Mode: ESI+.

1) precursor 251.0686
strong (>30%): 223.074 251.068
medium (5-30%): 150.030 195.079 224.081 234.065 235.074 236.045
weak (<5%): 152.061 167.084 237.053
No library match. Formula: undetermined.

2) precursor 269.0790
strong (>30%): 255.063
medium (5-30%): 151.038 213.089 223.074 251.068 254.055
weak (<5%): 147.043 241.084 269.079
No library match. Formula: undetermined.

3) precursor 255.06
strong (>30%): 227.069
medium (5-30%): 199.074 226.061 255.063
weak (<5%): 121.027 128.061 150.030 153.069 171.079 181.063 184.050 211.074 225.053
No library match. Formula: undetermined.

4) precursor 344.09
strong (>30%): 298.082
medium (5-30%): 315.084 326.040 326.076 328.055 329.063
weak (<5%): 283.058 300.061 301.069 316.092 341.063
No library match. Formula: undetermined.

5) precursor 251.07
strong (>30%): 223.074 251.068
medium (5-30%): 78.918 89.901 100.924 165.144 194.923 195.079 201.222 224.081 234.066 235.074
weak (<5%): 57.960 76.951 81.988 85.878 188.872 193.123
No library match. Formula: undetermined.

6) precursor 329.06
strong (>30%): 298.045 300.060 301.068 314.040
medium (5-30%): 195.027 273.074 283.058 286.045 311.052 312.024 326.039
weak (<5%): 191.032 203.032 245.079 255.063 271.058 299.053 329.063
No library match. Formula: undetermined.

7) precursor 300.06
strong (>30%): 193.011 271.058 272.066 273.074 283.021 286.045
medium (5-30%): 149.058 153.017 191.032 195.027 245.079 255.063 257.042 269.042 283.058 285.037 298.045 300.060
Reads as metal adduct ion.

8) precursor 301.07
strong (>30%): 193.012 273.074 283.021 286.045 298.045
medium (5-30%): 149.058 153.017 191.032 195.027 243.063 245.079 255.063 257.043 269.043 271.058 272.066 283.058 285.037
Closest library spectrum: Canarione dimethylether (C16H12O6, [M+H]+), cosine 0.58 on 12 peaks; too weak to name it. Formula: undetermined.

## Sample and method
Acquired on: LTQ Orbitrap
Run details: material: polyphenol standard compound; run type: standard; extract: 75% methanol with 0.1% formic acid
Project: MSn study of polyphenol standards
Tags: Reference compounds, Standards, Polyphenols, Flavonoids, MSn fragmentation, Spectral trees
